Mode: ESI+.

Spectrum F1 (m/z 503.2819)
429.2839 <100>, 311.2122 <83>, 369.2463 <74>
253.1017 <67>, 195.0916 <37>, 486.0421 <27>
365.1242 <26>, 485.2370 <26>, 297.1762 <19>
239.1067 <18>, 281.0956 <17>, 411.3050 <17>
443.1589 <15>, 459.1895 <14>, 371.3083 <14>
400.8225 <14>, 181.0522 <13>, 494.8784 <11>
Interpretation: Mass differences fit C2H2O3 to 429.2839. Retention 3.4 min.

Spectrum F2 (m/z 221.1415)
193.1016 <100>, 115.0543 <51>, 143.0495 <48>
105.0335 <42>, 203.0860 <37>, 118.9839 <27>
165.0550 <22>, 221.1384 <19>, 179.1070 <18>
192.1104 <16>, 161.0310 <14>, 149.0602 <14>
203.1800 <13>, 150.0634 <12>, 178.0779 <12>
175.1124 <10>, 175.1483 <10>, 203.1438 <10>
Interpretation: No annotation. Retention 9.2 min.

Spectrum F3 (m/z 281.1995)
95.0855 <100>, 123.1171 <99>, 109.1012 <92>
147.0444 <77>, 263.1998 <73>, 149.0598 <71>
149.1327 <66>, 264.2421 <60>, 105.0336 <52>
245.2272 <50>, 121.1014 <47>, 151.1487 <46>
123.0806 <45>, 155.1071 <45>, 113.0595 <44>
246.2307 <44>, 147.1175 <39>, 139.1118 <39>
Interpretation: By mass alone: 151.1487 C11H19+, 149.1327 C11H17+, 147.1175 C11H15+, 123.1171 C9H15+, 121.1014 C9H13+, 109.1012 C8H13+, 95.0855 C7H11+. Retention 9.2 min.

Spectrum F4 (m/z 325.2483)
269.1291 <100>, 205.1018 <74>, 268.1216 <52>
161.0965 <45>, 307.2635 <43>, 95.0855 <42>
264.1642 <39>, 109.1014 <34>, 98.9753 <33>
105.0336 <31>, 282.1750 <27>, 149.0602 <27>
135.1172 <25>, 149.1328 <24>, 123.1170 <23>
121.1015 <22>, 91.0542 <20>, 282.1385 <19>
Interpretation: Best ion formula, uncertain: C18H33N2O3+. A better scan would help confirm this. Retention 14.2 min.

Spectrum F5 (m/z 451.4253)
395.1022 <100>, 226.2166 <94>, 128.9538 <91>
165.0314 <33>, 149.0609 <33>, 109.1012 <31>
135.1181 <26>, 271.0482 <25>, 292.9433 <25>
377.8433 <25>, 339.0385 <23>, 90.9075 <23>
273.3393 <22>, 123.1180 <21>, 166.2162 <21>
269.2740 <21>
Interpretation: Best ion formula, uncertain: C28H55N2O2+. Another ion of the same compound would help confirm this. Retention 14.2 min.

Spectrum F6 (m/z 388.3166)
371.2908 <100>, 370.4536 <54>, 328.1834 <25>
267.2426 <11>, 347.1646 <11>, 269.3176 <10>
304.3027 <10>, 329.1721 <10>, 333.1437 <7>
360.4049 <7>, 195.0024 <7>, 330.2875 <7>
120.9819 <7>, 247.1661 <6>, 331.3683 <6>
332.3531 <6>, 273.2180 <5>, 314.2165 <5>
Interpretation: Best ion formula, uncertain: C20H42N3O4+. Retention 17.8 min.
Peak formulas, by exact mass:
247.1661: C11H23N2O4+
267.2426: C16H31N2O+
273.2180: C14H29N2O3+
371.2908: C20H39N2O4+ (NH3 lost)

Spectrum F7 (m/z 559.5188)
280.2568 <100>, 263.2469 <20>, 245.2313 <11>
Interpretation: Best ion formula, uncertain: C36H67N2O2+. A better scan would help confirm this. Some main peaks are unassigned, so the spectrum may be mixed. Retention 21.0 min.

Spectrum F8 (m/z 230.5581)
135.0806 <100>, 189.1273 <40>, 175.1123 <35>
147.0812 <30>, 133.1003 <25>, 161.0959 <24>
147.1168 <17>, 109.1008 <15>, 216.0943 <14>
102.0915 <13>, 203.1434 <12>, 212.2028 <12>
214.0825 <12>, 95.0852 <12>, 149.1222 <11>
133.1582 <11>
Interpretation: No confident match or formula. Retention 25.0 min.

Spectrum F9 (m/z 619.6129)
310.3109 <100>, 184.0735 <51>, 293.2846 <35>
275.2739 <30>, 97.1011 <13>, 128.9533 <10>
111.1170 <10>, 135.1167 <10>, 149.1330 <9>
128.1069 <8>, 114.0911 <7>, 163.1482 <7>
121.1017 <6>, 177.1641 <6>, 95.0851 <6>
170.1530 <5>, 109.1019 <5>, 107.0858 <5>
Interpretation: The ion at 310.3109 would be the monomer if this is a proton-bound dimer. By mass alone: 163.1482 C12H19+, 149.1330 C11H17+, 135.1167 C10H15+, 121.1017 C9H13+, 111.1170 C8H15+, 97.1011 C7H13+, 95.0851 C7H11+. Retention 29.9 min.

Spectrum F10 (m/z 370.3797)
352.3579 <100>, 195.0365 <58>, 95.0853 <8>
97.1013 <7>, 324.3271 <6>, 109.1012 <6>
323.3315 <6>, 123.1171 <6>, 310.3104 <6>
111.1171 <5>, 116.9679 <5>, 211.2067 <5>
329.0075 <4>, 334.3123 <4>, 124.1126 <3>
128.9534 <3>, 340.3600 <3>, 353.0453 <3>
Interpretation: By mass alone: 123.1171 C9H15+, 111.1171 C8H15+, 109.1012 C8H13+, 97.1013 C7H13+, 95.0853 C7H11+. Retention 35.2 min.

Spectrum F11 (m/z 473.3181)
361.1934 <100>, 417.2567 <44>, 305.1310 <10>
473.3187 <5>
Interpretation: Likely formula C29H45O3P ([M+H]+, ion C29H46O3P+). Class: Benzene and substituted derivatives. Retention 36.5 min.
Peak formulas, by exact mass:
305.1310: C17H22O3P+
361.1934: C21H30O3P+
417.2567: C25H38O3P+ (C4H8 lost)
473.3187: C29H46O3P+ (precursor)
Structure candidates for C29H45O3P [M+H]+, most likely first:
CC(C)(C)c1ccc(OP(C)(=O)Oc2ccc(C(C)(C)C)cc2C(C)(C)C)c(C(C)(C)C)c1 30%
bis(2,4-ditert-butylphenyl) methyl phosphite, COP(Oc1ccc(C(C)(C)C)cc1C(C)(C)C)Oc1ccc(C(C)(C)C)cc1C(C)(C)C 11%
Cc1cc(C(C)(C)C)c(OP(O)Oc2ccc(C(C)(C)C)cc2C(C)(C)C)c(C(C)(C)C)c1 4%
Cc1cc(C(C)(C)C)cc(C(C)(C)C)c1OP(O)Oc1ccc(C(C)(C)C)cc1C(C)(C)C 3%
not listed 52%

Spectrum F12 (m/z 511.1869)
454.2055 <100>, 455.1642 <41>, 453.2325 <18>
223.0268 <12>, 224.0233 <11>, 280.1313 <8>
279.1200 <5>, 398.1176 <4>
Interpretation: Unknown. Retention 37.4 min.

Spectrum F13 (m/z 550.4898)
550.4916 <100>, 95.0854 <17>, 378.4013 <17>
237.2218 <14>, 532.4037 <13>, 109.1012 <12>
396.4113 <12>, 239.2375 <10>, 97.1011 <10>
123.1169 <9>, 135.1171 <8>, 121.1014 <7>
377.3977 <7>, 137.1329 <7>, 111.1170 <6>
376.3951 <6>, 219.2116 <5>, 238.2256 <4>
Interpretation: By mass alone: 137.1329 C10H17+, 135.1171 C10H15+, 123.1169 C9H15+, 121.1014 C9H13+, 111.1170 C8H15+, 109.1012 C8H13+, 97.1011 C7H13+, 95.0854 C7H11+. Retention 41.3 min.

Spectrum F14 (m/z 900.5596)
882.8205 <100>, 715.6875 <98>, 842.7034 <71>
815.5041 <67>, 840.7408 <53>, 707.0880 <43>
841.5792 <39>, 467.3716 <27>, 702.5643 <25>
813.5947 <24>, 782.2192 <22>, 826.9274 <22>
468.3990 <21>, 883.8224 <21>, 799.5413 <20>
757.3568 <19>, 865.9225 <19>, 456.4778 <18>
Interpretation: Best ion formula, uncertain: C47H83NO13P+. Another ion of the same compound would help confirm this. Some main peaks are unassigned, so the spectrum may be mixed. Retention 41.8 min.

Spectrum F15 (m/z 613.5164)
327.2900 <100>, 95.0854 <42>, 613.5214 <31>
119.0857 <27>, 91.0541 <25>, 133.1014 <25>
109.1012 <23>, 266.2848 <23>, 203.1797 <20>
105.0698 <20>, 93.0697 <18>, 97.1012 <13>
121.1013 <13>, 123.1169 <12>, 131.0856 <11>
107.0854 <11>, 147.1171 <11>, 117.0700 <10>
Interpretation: Best ion formula, uncertain: C40H69O4+. Retention 47.2 min.
Peak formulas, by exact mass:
91.0541: C7H7+
93.0697: C7H9+
95.0854: C7H11+
97.1012: C7H13+
105.0698: C8H9+
107.0854: C8H11+
109.1012: C8H13+
117.0700: C9H9+
119.0857: C9H11+
121.1013: C9H13+
123.1169: C9H15+
131.0856: C10H11+
133.1014: C10H13+
147.1171: C11H15+
203.1797: C15H23+
327.2900: C20H39O3+
613.5214: C40H69O4+ (precursor)

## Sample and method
Organism or sample type: Homo sapiens
MS platform: LTQ Orbitrap Velos
Sample metadata: method: lipidomics, positive mode; material: Calu-3 2B4 cells; treatment: icMERS-CoV infection; time: 7 hours
Dataset: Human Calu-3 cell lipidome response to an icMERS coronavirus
